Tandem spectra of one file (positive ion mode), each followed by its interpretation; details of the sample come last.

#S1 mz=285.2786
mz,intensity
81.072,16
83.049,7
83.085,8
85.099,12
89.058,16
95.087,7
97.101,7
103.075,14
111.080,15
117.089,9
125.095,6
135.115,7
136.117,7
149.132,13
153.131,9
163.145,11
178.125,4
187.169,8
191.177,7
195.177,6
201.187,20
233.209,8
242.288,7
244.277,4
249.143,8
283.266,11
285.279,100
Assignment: Likely formula C18H36O2 ([M+H]+, ion C18H37O2+). Retention 489 s.

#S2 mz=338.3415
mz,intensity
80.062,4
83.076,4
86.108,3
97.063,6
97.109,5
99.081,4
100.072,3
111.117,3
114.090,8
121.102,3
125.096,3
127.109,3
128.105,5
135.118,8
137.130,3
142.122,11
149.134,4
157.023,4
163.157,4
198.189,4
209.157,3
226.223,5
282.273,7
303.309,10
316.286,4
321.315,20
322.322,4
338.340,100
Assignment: Likely formula C22H43NO ([M+H]+, ion C22H44NO+). Retention 500 s.

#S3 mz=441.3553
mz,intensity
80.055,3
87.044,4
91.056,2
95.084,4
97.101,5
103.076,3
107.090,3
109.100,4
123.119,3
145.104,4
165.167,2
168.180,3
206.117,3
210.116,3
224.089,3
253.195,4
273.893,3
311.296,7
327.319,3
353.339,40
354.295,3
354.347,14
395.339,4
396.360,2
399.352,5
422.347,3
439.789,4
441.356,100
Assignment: Ion formula probably C26H49O5+. This scan alone may not settle the call. Estimated probability 0.75. Retention 478 s.
Ranked candidates for C26H48O5 [M+H]+: 2-[2-(2-methylprop-2-enoyloxy)ethoxy]ethyl octadecanoate, C=C(C)C(=O)OCCOCCOC(=O)CCCCCCCCCCCCCCCCC (15%) | none of these (85%)
Fragment ions: 87.044 C4H7O2+ | 97.101 C7H13+ | 103.076 C5H11O2+ | 109.100 C8H13+ | 353.339 C23H45O2+ | 441.356 C26H49O5+ precursor

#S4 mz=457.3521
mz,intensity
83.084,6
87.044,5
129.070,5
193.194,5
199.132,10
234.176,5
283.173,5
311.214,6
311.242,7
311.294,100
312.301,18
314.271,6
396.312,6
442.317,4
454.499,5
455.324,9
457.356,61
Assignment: Precursor loses C6H10O4 to 311.294. Low-mass fragments fit 129.070 C10H9+. Retention 484 s.

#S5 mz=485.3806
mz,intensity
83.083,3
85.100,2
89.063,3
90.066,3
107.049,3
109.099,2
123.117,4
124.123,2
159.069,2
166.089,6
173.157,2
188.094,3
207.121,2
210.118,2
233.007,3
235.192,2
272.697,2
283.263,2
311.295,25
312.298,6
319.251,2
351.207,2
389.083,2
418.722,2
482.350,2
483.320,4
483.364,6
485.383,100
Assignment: Ion formula probably C28H53O6+. This scan alone may not settle the call. Retention 477 s.

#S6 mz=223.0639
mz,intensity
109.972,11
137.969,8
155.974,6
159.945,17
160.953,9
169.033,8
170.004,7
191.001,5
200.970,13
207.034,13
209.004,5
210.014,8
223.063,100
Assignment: Likely siloxane background ion. This scan alone may not settle the call. Estimated probability 0.93. Retention 488 s.

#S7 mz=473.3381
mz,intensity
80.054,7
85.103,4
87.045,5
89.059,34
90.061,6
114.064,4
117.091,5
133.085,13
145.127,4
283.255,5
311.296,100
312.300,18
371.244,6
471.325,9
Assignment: Tentatively Phylloquinone, CC(=CCC1=C(C)C(=O)c2ccccc2C1=O)CCCC(C)CCCC(C)CCCC(C)C or a related isomer (C31H46O2, [M+Na]+). This scan alone may not settle the call. Estimated probability 0.53. Retention 476 s.
Ranked candidates for C31H46O2 [M+Na]+: Phylloquinone, CC(=CCC1=C(C)C(=O)c2ccccc2C1=O)CCCC(C)CCCC(C)CCCC(C)C (53%) | Cc1c2c(c3ccccc3c1O)OC(C)(CCCC(C)CCCC(C)CCCC(C)C)C=C2 (4%) | none of these (43%)
Fragment ions: 117.091 C6H13O2+ | 311.296 C20H39O2+

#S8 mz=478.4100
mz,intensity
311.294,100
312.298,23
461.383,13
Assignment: Composition C26H56NO6+; not identified further. Some main peaks are unassigned, so the spectrum may be mixed. Retention 490 s.

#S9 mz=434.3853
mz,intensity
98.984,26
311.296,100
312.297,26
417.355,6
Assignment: Composition C24H52NO5+; not identified further. Some main peaks are unassigned, so the spectrum may be mixed. Retention 492 s.

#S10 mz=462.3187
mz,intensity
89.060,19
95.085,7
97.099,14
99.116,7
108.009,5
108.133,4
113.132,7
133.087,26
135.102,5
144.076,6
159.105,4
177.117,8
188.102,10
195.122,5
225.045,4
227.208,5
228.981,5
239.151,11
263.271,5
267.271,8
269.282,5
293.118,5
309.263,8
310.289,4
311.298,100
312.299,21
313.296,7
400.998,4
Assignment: Ion formula probably C27H44NO5+. This scan alone may not settle the call. Some main peaks are unassigned, so the spectrum may be mixed. Retention 476 s.

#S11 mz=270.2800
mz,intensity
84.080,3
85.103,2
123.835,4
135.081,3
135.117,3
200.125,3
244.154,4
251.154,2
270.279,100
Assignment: Ion formula probably C17H36NO+. This scan alone may not settle the call. Retention 492 s.

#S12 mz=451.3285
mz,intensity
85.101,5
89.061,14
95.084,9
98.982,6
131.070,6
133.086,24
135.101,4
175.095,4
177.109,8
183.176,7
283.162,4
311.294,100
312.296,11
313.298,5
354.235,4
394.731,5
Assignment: Ranked ion formulas (unconfirmed): C23H47O8+ (score 0.08, explains 41%). Low-mass fragments fit 131.070 C6H11O3+. Retention 476 s.

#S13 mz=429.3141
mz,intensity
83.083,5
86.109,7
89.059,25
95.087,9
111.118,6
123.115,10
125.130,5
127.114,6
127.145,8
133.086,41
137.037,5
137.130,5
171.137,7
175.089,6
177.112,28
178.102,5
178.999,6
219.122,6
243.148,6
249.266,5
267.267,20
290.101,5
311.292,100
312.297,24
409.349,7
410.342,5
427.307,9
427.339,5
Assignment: Ion formula probably C26H41N2O3+. This scan alone may not settle the call. Retention 478 s.

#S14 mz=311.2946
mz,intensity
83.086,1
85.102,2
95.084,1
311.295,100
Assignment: Likely formula C20H38O2 ([M+H]+, ion C20H39O2+). Retention 482 s.

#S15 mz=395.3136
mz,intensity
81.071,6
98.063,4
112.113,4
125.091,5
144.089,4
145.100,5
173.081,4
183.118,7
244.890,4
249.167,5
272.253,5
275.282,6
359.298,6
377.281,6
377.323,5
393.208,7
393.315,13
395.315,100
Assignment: Ion formula probably C24H43O4+. This scan alone may not settle the call. Retention 493 s.

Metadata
Sample origin: Homo sapiens
Instrument: maXis impact HD
Study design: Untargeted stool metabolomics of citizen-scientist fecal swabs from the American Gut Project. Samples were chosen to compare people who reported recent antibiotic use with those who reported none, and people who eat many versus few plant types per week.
Extract: 90% ethanol-water
Method: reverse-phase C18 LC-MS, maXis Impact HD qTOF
Material: stool (fecal swab)
Data set: American Gut Phase 1 - Metabolomics
Repository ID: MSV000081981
